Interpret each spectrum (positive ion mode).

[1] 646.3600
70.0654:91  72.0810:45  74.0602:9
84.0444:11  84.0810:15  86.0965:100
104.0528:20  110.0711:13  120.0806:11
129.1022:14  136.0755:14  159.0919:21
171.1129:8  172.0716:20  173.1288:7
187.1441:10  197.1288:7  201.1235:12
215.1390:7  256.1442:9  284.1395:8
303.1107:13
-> Low-mass fragments fit 173.1288 C8H17N2O2+, 172.0716 C6H10N3O3+, 171.1129 C8H15N2O2+, 159.0919 C10H11N2+, 136.0755 C8H10NO+, 120.0806 C8H10N+, 110.0711 C5H8N3+, 86.0965 C5H12N+, 84.0810 C5H10N+, 84.0444 C4H6NO+, 74.0602 C3H8NO+, 72.0810 C4H10N+, 70.0654 C4H8N+. Often a marker: 159.0919 (tryptophan immonium), 86.0965 (leucine or isoleucine immonium), 70.0654 (proline immonium); isomers are possible. Elutes at 198 s.

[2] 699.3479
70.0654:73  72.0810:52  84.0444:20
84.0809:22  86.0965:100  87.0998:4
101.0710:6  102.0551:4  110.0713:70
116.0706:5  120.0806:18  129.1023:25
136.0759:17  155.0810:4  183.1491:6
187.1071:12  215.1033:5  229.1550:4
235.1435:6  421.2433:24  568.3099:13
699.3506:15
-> Low-mass fragments fit 136.0759 C8H10NO+, 120.0806 C8H10N+, 110.0713 C5H8N3+, 101.0710 C4H9N2O+, 86.0965 C5H12N+, 84.0809 C5H10N+, 84.0444 C4H6NO+, 72.0810 C4H10N+, 70.0654 C4H8N+. Often a marker: 136.0759 (tyrosine immonium), 120.0806 (phenylalanine immonium), 110.0713 (histidine immonium); isomers are possible. Elutes at 212 s.

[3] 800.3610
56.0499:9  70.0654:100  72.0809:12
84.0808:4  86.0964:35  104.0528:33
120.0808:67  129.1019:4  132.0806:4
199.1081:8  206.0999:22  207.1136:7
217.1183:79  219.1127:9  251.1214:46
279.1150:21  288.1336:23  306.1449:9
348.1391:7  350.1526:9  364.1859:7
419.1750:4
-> Best ion formula, uncertain: C38H54N7O10S+. Class: Polypeptides. Confidence 0.88. Elutes at 197 s.
Peak formulas, by exact mass: 56.0499 C3H6N+; 70.0654 C4H8N+; 72.0809 C4H10N+; 86.0964 C5H12N+; 104.0528 C4H10NS+; 120.0808 C8H10N+; 199.1081 C9H15N2O3+; 207.1136 C11H15N2O2+; 217.1183 C9H17N2O4+; 219.1127 C12H15N2O2+; 251.1214 C13H19N2OS+; 279.1150 C12H17N5OS+•; 364.1859 C18H26N3O5+

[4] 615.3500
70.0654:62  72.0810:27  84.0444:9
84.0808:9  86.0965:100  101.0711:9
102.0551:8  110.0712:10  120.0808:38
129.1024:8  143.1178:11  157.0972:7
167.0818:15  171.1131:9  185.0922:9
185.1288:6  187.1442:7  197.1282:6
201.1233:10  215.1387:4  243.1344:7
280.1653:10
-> Best ion formula, uncertain: C31H47N6O7+. Confidence 0.53. Elutes at 208 s.
Peak formulas, by exact mass: 70.0654 C4H8N+; 72.0810 C4H10N+; 84.0444 C4H6NO+; 84.0808 C5H10N+; 86.0965 C5H12N+; 101.0711 C4H9N2O+; 102.0551 C4H8NO2+; 110.0712 C5H8N3+; 120.0808 C8H10N+; 143.1178 C7H15N2O+; 157.0972 C7H13N2O2+; 167.0818 C8H11N2O2+; 171.1131 C8H15N2O2+; 185.0922 C8H13N2O3+; 185.1288 C9H17N2O2+; 187.1442 C9H19N2O2+; 197.1282 C10H17N2O2+; 201.1233 C9H17N2O3+; 280.1653 C14H22N3O3+

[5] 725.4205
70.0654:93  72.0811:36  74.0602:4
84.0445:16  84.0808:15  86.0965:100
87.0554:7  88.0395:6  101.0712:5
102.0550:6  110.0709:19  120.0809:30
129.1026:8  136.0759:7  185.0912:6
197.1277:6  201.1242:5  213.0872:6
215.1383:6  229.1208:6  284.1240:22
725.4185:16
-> Low-mass fragments fit 136.0759 C8H10NO+, 120.0809 C8H10N+, 110.0709 C5H8N3+, 102.0550 C4H8NO2+, 88.0395 C3H6NO2+, 87.0554 C3H7N2O+, 86.0965 C5H12N+, 84.0808 C5H10N+, 84.0445 C4H6NO+, 72.0811 C4H10N+, 70.0654 C4H8N+. Often a marker: 120.0809 (phenylalanine immonium), 110.0709 (histidine immonium), 86.0965 (leucine or isoleucine immonium); isomers are possible. Elutes at 207 s.

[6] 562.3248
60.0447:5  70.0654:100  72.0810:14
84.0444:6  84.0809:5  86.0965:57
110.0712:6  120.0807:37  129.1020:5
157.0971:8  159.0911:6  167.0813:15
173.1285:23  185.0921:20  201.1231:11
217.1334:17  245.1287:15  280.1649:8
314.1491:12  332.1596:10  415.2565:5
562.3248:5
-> Likely formula C28H43N5O7 ([M+H]+, ion C28H44N5O7+). Class: Polypeptides. A better scan would help confirm this. Confidence 0.88. Elutes at 196 s.
Ranked candidates for C28H43N5O7 [M+H]+: 0.15 CCC(C)C(NC(=O)C(CO)NC(=O)C1CCCN1C(=O)C(N)Cc1ccccc1)C(=O)NC(C(=O)O)C(C)C (in silico); 0.85 none of these
Peak formulas, by exact mass: 60.0447 C2H6NO+; 70.0654 C4H8N+; 72.0810 C4H10N+; 84.0444 C4H6NO+; 84.0809 C5H10N+; 86.0965 C5H12N+; 110.0712 C5H8N3+; 120.0807 C8H10N+; 157.0971 C7H13N2O2+; 159.0911 C10H11N2+; 167.0813 C8H11N2O2+; 173.1285 C8H17N2O2+; 185.0921 C8H13N2O3+; 201.1231 C9H17N2O3+; 217.1334 C13H17N2O+; 245.1287 C14H17N2O2+; 280.1649 C14H22N3O3+; 314.1491 C17H20N3O3+; 332.1596 C17H22N3O4+; 562.3248 precursor

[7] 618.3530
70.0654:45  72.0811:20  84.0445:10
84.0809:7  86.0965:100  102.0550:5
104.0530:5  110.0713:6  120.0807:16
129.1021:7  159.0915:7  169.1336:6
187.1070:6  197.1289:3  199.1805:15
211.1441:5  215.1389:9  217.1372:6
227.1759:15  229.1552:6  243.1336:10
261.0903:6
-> Low-mass fragments fit 169.1336 C9H17N2O+, 159.0915 C10H11N2+, 120.0807 C8H10N+, 110.0713 C5H8N3+, 86.0965 C5H12N+, 84.0809 C5H10N+, 84.0445 C4H6NO+, 72.0811 C4H10N+, 70.0654 C4H8N+. Often a marker: 120.0807 (phenylalanine immonium), 86.0965 (leucine or isoleucine immonium), 70.0654 (proline immonium); isomers are possible. Formula candidates: C36H48N3O6+ 0.26. Elutes at 209 s.

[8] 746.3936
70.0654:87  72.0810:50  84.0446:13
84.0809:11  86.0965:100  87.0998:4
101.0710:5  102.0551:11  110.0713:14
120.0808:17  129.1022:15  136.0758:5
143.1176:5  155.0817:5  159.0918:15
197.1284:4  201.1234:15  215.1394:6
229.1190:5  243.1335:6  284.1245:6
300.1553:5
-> Low-mass fragments fit 159.0918 C10H11N2+, 155.0817 C7H11N2O2+, 143.1176 C7H15N2O+, 136.0758 C8H10NO+, 120.0808 C8H10N+, 110.0713 C5H8N3+, 102.0551 C4H8NO2+, 101.0710 C4H9N2O+, 86.0965 C5H12N+, 84.0809 C5H10N+, 84.0446 C4H6NO+, 72.0810 C4H10N+, 70.0654 C4H8N+. Often a marker: 120.0808 (phenylalanine immonium), 86.0965 (leucine or isoleucine immonium), 70.0654 (proline immonium); isomers are possible. Elutes at 196 s.

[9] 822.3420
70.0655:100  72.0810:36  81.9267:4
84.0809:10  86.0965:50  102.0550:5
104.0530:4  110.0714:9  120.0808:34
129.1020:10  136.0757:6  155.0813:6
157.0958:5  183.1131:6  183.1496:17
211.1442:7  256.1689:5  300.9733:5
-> Likely formula C38H53N7O10S ([M+Na]+, ion C38H53N7NaO10S+). Another ion of the same compound would help confirm this. Confidence 0.71. Elutes at 198 s.
Peak formulas, by exact mass: 70.0655 C4H8N+; 72.0810 C4H10N+; 84.0809 C5H10N+; 86.0965 C5H12N+; 102.0550 C4H8NO2+; 104.0530 C4H10NS+; 110.0714 C5H8N3+; 120.0808 C8H10N+; 136.0757 C8H10NO+; 155.0813 C7H11N2O2+; 183.1131 C9H15N2O2+; 183.1496 C10H19N2O+; 211.1442 C11H19N2O2+; 256.1689 C17H22NO+

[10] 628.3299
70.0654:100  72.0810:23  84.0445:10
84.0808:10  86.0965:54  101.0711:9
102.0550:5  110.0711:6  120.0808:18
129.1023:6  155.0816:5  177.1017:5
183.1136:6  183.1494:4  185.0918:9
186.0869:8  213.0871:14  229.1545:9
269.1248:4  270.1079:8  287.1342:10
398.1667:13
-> Likely formula C27H45N7O10 ([M+H]+, ion C27H46N7O10+). A better scan would help confirm this. Confidence 0.80. Elutes at 202 s.
Peak formulas, by exact mass: 70.0654 C4H8N+; 72.0810 C4H10N+; 84.0445 C4H6NO+; 84.0808 C5H10N+; 86.0965 C5H12N+; 101.0711 C4H9N2O+; 102.0550 C4H8NO2+; 110.0711 C5H8N3+; 120.0808 C8H10N+; 155.0816 C7H11N2O2+; 177.1017 C10H13N2O+; 183.1136 C9H15N2O2+; 183.1494 C10H19N2O+; 185.0918 C8H13N2O3+; 186.0869 C7H12N3O3+; 213.0871 C9H13N2O4+; 229.1545 C11H21N2O3+; 269.1248 C11H17N4O4+; 270.1079 C11H16N3O5+; 398.1667 C16H24N5O7+

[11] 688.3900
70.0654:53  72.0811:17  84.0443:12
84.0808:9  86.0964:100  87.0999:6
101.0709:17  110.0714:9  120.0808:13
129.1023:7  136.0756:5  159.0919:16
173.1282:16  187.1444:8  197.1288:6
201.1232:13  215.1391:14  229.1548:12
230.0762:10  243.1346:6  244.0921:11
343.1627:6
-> Best ion formula, uncertain: C30H54N7O11+. A better scan would help confirm this. Confidence 0.61. Elutes at 195 s.
Peak formulas, by exact mass: 70.0654 C4H8N+; 72.0811 C4H10N+; 84.0443 C4H6NO+; 84.0808 C5H10N+; 86.0964 C5H12N+; 101.0709 C4H9N2O+; 110.0714 C5H8N3+; 120.0808 C8H10N+; 136.0756 C8H10NO+; 159.0919 C10H11N2+; 173.1282 C8H17N2O2+; 187.1444 C9H19N2O2+; 197.1288 C10H17N2O2+; 201.1232 C9H17N2O3+; 215.1391 C10H19N2O3+; 229.1548 C11H21N2O3+; 230.0762 C8H12N3O5+; 244.0921 C9H14N3O5+

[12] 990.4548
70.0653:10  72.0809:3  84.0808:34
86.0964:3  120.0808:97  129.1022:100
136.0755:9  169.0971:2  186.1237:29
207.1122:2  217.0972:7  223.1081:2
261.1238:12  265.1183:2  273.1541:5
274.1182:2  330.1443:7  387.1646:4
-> Low-mass fragments fit 136.0755 C8H10NO+, 120.0808 C8H10N+, 84.0808 C5H10N+, 70.0653 C4H8N+. Often a marker: 120.0808 (phenylalanine immonium), 84.0808 (lysine or pipecolate immonium); isomers are possible. Elutes at 203 s.

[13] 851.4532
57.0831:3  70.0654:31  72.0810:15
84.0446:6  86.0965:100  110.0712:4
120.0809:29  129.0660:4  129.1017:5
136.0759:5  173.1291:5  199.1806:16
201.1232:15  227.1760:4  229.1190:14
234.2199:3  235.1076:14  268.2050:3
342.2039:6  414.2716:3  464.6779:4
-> Low-mass fragments fit 120.0809 C8H10N+, 86.0965 C5H12N+, 84.0446 C4H6NO+, 72.0810 C4H10N+, 70.0654 C4H8N+. Often a marker: 120.0809 (phenylalanine immonium), 86.0965 (leucine or isoleucine immonium), 70.0654 (proline immonium); isomers are possible. Elutes at 212 s.

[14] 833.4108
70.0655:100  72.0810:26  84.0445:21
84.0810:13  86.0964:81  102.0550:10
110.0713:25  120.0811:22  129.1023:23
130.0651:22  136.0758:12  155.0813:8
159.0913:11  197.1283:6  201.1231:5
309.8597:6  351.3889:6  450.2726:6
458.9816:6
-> Low-mass fragments fit 159.0913 C10H11N2+, 155.0813 C7H11N2O2+, 136.0758 C8H10NO+, 130.0651 C9H8N+, 120.0811 C8H10N+, 110.0713 C5H8N3+, 102.0550 C4H8NO2+, 86.0964 C5H12N+, 84.0810 C5H10N+, 84.0445 C4H6NO+, 72.0810 C4H10N+, 70.0655 C4H8N+. Often a marker: 130.0651 (indole methylene), 120.0811 (phenylalanine immonium), 110.0713 (histidine immonium); isomers are possible. Elutes at 206 s.

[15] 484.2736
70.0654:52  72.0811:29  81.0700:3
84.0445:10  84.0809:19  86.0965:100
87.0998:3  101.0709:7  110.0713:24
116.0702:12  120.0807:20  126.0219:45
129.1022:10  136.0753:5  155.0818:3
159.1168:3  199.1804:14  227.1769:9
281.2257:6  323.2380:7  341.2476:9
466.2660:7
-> Best ion formula, uncertain: C25H42NO6S+. Confidence 0.57. Elutes at 200 s.
Ranked candidates: 0.07 CC(CC(=O)NCCS(=O)(=O)O)C1CCC2C3C(O)CC4CC(=O)CCC4(C)C3CCC12C as [M+H]+ (in silico); 0.04 CC(CC(=O)NCCS(=O)(=O)O)C1CCC2C3C(O)C(O)C4CC(O)CCC4(C)C3CCC12C as [M+H-H2O]+ (in silico); 0.89 none of these
Peak formulas, by exact mass: 70.0654 C4H8N+; 72.0811 C4H10N+; 84.0445 C4H6NO+; 84.0809 C5H10N+; 86.0965 C5H12N+; 116.0702 C5H10NO2+; 120.0807 C8H10N+; 126.0219 C2H8NO3S+; 136.0753 C8H10NO+; 281.2257 C21H29+; 323.2380 C23H31O+; 341.2476 C23H33O2+

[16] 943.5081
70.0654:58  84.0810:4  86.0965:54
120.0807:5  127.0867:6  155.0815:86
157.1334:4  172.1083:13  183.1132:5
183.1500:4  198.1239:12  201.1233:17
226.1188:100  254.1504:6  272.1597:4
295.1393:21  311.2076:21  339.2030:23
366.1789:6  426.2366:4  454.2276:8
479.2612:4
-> Low-mass fragments fit 172.1083 C7H14N3O2+, 155.0815 C7H11N2O2+, 127.0867 C6H11N2O+, 86.0965 C5H12N+, 70.0654 C4H8N+. Often a marker: 86.0965 (leucine or isoleucine immonium), 70.0654 (proline immonium); isomers are possible. Elutes at 204 s.

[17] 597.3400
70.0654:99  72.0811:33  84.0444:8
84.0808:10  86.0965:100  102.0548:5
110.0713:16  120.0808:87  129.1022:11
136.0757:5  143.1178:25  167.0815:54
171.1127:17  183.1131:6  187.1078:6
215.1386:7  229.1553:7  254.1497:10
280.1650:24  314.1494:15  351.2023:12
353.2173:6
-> Low-mass fragments fit 171.1127 C8H15N2O2+, 167.0815 C8H11N2O2+, 143.1178 C7H15N2O+, 136.0757 C8H10NO+, 120.0808 C8H10N+, 110.0713 C5H8N3+, 102.0548 C4H8NO2+, 86.0965 C5H12N+, 84.0808 C5H10N+, 84.0444 C4H6NO+, 72.0811 C4H10N+, 70.0654 C4H8N+. Often a marker: 120.0808 (phenylalanine immonium), 110.0713 (histidine immonium), 86.0965 (leucine or isoleucine immonium); isomers are possible. Elutes at 204 s.

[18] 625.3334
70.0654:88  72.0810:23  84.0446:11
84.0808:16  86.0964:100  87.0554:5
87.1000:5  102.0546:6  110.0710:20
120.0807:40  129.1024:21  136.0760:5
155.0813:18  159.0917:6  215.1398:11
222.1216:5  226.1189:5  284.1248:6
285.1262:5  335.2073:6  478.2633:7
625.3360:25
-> Likely formula C30H46N6O7 ([M+Na]+, ion C30H46N6NaO7+). Another ion of the same compound would help confirm this. Confidence 0.87. Elutes at 213 s.
Peak formulas, by exact mass: 70.0654 C4H8N+; 72.0810 C4H10N+; 84.0446 C4H6NO+; 84.0808 C5H10N+; 86.0964 C5H12N+; 87.0554 C3H7N2O+; 102.0546 C4H8NO2+; 110.0710 C5H8N3+; 120.0807 C8H10N+; 136.0760 C8H10NO+; 155.0813 C7H11N2O2+; 159.0917 C10H11N2+; 222.1216 C9H17N3NaO2+; 226.1189 C10H16N3O3+; 478.2633 C21H37N5NaO6+; 625.3360 precursor

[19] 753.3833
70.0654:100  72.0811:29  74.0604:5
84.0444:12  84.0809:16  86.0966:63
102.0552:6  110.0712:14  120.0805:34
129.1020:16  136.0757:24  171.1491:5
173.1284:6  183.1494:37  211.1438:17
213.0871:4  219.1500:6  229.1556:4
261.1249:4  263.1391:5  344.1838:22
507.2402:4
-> Likely formula C38H52N6O10 ([M+H]+, ion C38H53N6O10+). Confidence 0.85. Elutes at 196 s.
Peak formulas, by exact mass: 70.0654 C4H8N+; 72.0811 C4H10N+; 74.0604 C3H8NO+; 84.0444 C4H6NO+; 84.0809 C5H10N+; 86.0966 C5H12N+; 102.0552 C4H8NO2+; 110.0712 C5H8N3+; 120.0805 C8H10N+; 136.0757 C8H10NO+; 171.1491 C9H19N2O+; 173.1284 C8H17N2O2+; 183.1494 C10H19N2O+; 211.1438 C11H19N2O2+; 213.0871 C9H13N2O4+; 219.1500 C13H19N2O+; 229.1556 C11H21N2O3+; 263.1391 C14H19N2O3+; 507.2402 C19H35N6O10+

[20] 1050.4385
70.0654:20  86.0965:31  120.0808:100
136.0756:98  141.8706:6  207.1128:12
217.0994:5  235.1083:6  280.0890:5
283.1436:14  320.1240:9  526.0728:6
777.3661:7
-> Best ion formula, uncertain: C49H64N9O17+. Confidence 0.59. Elutes at 203 s.
Peak formulas, by exact mass: 70.0654 C4H8N+; 86.0965 C5H12N+; 120.0808 C8H10N+; 136.0756 C8H10NO+; 207.1128 C11H15N2O2+; 235.1083 C12H15N2O3+; 283.1436 C17H19N2O2+; 320.1240 C15H18N3O5+

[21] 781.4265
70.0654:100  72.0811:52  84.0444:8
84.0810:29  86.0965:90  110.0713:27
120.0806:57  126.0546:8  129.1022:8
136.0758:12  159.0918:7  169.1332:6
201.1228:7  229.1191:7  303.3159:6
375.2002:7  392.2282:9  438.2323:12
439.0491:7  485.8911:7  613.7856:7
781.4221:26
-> Low-mass fragments fit 159.0918 C10H11N2+, 136.0758 C8H10NO+, 120.0806 C8H10N+, 110.0713 C5H8N3+, 86.0965 C5H12N+, 84.0810 C5H10N+, 84.0444 C4H6NO+, 72.0811 C4H10N+, 70.0654 C4H8N+. Often a marker: 120.0806 (phenylalanine immonium), 110.0713 (histidine immonium), 86.0965 (leucine or isoleucine immonium); isomers are possible. Elutes at 212 s.

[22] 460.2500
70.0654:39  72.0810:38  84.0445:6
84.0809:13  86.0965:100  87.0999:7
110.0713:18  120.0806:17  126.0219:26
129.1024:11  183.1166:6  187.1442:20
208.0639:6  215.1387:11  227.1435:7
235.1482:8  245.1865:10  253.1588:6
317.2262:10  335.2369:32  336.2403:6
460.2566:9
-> Low-mass fragments fit 120.0806 C8H10N+, 110.0713 C5H8N3+, 86.0965 C5H12N+, 84.0809 C5H10N+, 84.0445 C4H6NO+, 72.0810 C4H10N+, 70.0654 C4H8N+. Often a marker: 120.0806 (phenylalanine immonium), 110.0713 (histidine immonium), 86.0965 (leucine or isoleucine immonium); isomers are possible. Elutes at 198 s.

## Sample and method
Organism: Mus musculus
MS platform: Q Exactive
Sample: extract: methanol-water (1:1); material: ileum; method: reverse phase C18, positive ESI, Q Exactive
Data set: ABX 3D Mouse Plates 1-16
Accession: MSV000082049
